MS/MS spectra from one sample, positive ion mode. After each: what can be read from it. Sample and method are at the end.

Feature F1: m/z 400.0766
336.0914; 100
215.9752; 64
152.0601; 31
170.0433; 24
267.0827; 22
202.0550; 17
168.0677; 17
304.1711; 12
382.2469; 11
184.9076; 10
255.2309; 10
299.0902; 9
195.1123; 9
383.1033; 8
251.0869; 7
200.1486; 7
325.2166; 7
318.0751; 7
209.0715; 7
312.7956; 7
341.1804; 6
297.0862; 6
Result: [M+H]+ of C16H15F2N3O5S, probably COc1ccnc(CS(=O)(=O)c2nc3ccc(OC(F)F)cc3[nH]2)c1OC. Likely class: Benzimidazoles. A better scan would help confirm this. Estimated probability 0.77. RT 158 s.
Chance of each structure for C16H15F2N3O5S [M+H]+: COc1ccnc(CS(=O)(=O)c2nc3ccc(OC(F)F)cc3[nH]2)c1OC: 0.77; none of these: 0.23
Peaks: 336.0914 C16H14F2N2O4+•; 318.0751 C16H13FNO5+ (H3FN2S lost); 267.0827 C14H13F2O3+; 251.0869 C14H13F2O2+; 209.0715 C10H10FN2O2+; 195.1123 C10H15N2O2+

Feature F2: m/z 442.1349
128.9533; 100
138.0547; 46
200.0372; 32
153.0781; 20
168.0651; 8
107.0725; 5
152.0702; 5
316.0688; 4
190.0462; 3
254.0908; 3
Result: By mass alone: 168.0651 C8H10NO3+, 138.0547 C7H8NO2+. RT 164 s.

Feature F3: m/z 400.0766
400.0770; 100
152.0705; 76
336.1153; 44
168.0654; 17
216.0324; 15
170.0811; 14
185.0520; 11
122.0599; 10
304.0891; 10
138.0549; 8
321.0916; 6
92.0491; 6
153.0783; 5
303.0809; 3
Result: [M+H]+ of C16H15F2N3O5S, probably COc1ccnc(CS(=O)(=O)c2nc3ccc(OC(F)F)cc3[nH]2)c1OC. Likely class: Benzimidazoles. Estimated probability 0.80. RT 137 s.
Chance of each structure for C16H15F2N3O5S [M+H]+: COc1ccnc(CS(=O)(=O)c2nc3ccc(OC(F)F)cc3[nH]2)c1OC: 0.80; none of these: 0.20
Peaks: 400.0770 C16H16F2N3O5S+ precursor; 336.1153 C16H16F2N3O3+ (O2S lost); 304.0891 C15H12F2N3O2+ (CH4O3S lost); 185.0520 C8H7F2N2O+; 122.0599 C7H8NO+; 92.0491 C6H6N+

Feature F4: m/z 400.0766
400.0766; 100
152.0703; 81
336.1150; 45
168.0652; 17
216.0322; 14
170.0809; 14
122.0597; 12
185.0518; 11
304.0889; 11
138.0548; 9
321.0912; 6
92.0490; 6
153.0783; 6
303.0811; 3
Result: [M+H]+ of C16H15F2N3O5S, probably COc1ccnc(CS(=O)(=O)c2nc3ccc(OC(F)F)cc3[nH]2)c1OC. Estimated probability 0.80. RT 166 s.
Chance of each structure for C16H15F2N3O5S [M+H]+: COc1ccnc(CS(=O)(=O)c2nc3ccc(OC(F)F)cc3[nH]2)c1OC: 0.80; none of these: 0.20
Peaks: 400.0766 C16H16F2N3O5S+ precursor; 336.1150 C16H16F2N3O3+ (O2S lost); 304.0889 C15H12F2N3O2+ (CH4O3S lost); 185.0518 C8H7F2N2O+; 152.0703 C8H10NO2+; 138.0548 C7H8NO2+; 122.0597 C7H8NO+; 92.0490 C6H6N+

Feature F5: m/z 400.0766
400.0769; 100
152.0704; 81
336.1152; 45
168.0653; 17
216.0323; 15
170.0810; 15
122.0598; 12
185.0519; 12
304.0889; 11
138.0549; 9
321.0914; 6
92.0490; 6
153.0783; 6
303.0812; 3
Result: [M+H]+ of C16H15F2N3O5S, probably COc1ccnc(CS(=O)(=O)c2nc3ccc(OC(F)F)cc3[nH]2)c1OC. Estimated probability 0.80. RT 158 s.
Chance of each structure for C16H15F2N3O5S [M+H]+: COc1ccnc(CS(=O)(=O)c2nc3ccc(OC(F)F)cc3[nH]2)c1OC: 0.80; none of these: 0.20
Peaks: 400.0769 C16H16F2N3O5S+ precursor; 336.1152 C16H16F2N3O3+ (O2S lost); 304.0889 C15H12F2N3O2+ (CH4O3S lost); 185.0519 C8H7F2N2O+; 122.0598 C7H8NO+; 92.0490 C6H6N+

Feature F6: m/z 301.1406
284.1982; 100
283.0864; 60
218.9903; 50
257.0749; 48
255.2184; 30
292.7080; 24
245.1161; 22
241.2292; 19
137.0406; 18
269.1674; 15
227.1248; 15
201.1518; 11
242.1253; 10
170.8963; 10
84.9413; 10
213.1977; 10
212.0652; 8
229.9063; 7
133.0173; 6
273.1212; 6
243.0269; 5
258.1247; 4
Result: Ion formula probably C16H22NaO4+. This ion alone may not settle the call. RT 162 s.

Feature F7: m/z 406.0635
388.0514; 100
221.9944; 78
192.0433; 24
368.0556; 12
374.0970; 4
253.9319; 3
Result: Tentatively Pantoprazole, COc1ccnc(CS(=O)c2nc3cc(OC(F)F)ccc3[nH]2)c1OC (C16H15F2N3O4S, [M+Na]+). Likely class: Benzimidazoles. A better scan would help confirm this. Estimated probability 0.60. RT 166 s.
Chance of each structure for C16H15F2N3O4S [M+Na]+: Pantoprazole, COc1ccnc(CS(=O)c2nc3cc(OC(F)F)ccc3[nH]2)c1OC: 0.60; COc1ccnc(CS(=O)c2nc3ccc(C(O)(F)F)cc3[nH]2)c1OC: 0.09; COc1ccnc(CS(=O)c2nc3c(F)c(OC)ccc3n2F)c1OC: 0.04; COc1cnc(CS(=O)c2nc3ccc(OC(F)F)cc3[nH]2)cc1OC: 0.03; none of these: 0.24
Peaks: 388.0514 C16H13F2N3NaO3S+ (H2O lost)

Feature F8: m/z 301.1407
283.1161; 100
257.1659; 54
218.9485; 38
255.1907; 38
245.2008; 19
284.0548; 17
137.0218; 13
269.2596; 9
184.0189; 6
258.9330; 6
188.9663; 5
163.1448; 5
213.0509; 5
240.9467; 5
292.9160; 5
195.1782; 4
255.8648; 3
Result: Ion formula probably C16H22NaO4+. This ion alone may not settle the call. RT 152 s.

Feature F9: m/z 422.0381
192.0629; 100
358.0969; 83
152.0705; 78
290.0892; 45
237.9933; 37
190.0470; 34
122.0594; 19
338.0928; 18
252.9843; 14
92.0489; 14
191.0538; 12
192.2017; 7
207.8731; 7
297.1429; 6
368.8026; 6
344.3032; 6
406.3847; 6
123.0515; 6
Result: Candidate ion formulas, none certain: C16H18FKN3O3S2+, score 0.24. By mass alone: 152.0705 C8H10NO2+, 92.0489 C6H6N+. RT 163 s.

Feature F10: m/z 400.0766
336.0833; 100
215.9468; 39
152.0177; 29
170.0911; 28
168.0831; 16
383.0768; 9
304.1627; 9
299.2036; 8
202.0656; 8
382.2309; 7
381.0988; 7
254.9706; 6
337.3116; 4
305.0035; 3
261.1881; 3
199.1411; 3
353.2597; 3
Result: Ion formula C16H16F2N3O5S+; adduct and structure open. A better scan would help confirm this. RT 138 s.

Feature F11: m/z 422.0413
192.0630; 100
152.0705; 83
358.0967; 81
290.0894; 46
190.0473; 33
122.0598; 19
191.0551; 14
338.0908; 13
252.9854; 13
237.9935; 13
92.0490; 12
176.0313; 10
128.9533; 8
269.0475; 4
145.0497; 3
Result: Candidate ion formulas, none certain: C11H20NO12S2+, score 0.27. By mass alone: 152.0705 C8H10NO2+, 122.0598 C7H8NO+, 92.0490 C6H6N+. RT 154 s.

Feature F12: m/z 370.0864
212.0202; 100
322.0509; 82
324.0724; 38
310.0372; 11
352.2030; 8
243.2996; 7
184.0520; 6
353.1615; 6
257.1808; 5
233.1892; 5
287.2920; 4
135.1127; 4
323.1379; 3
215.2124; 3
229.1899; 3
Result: Ion formula probably C17H21ClNO4S+. A better scan would help confirm this. Some main peaks are unassigned, so the spectrum may be mixed. RT 143 s.

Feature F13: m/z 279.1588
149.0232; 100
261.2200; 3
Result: Tentatively Dibutyl phthalate, CCCCOC(=O)c1ccccc1C(=O)OCCCC or a related isomer (C16H22O4, [M+H]+). Estimated probability 0.52. RT 131 s.
Chance of each structure for C16H22O4 [M+H]+: Dibutyl phthalate, CCCCOC(=O)c1ccccc1C(=O)OCCCC: 0.52; Diisobutyl phthalate, CC(C)COC(=O)c1ccccc1C(=O)OCC(C)C: 0.07; MEHP, CCCCC(CC)COC(=O)c1ccccc1C(=O)O: 0.05; none of these: 0.36
Peaks: 149.0232 C8H5O3+

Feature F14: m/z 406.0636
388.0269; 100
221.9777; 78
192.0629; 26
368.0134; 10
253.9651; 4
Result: Ion formula C16H15F2N3NaO4S+; adduct and structure open. A better scan would help confirm this. RT 148 s.

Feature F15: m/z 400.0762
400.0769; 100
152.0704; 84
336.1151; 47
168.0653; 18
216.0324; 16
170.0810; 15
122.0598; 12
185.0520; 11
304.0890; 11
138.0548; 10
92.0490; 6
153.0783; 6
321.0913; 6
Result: [M+H]+ of C16H15F2N3O5S, probably COc1ccnc(CS(=O)(=O)c2nc3ccc(OC(F)F)cc3[nH]2)c1OC. Estimated probability 0.80. RT 146 s.
Chance of each structure for C16H15F2N3O5S [M+H]+: COc1ccnc(CS(=O)(=O)c2nc3ccc(OC(F)F)cc3[nH]2)c1OC: 0.80; none of these: 0.20
Peaks: 400.0769 C16H16F2N3O5S+ precursor; 336.1151 C16H16F2N3O3+ (O2S lost); 304.0890 C15H12F2N3O2+ (CH4O3S lost); 185.0520 C8H7F2N2O+; 122.0598 C7H8NO+; 92.0490 C6H6N+

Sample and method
Source: Homo sapiens
MS platform: LTQ Velos ETD
Study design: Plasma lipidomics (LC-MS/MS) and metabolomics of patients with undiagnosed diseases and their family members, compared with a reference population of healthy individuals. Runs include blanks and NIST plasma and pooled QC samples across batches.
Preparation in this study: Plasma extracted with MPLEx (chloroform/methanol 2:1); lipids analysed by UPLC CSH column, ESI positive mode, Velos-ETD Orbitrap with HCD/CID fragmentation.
Method: LC-MS/MS lipidomics, positive mode
Material: blood plasma
Clinical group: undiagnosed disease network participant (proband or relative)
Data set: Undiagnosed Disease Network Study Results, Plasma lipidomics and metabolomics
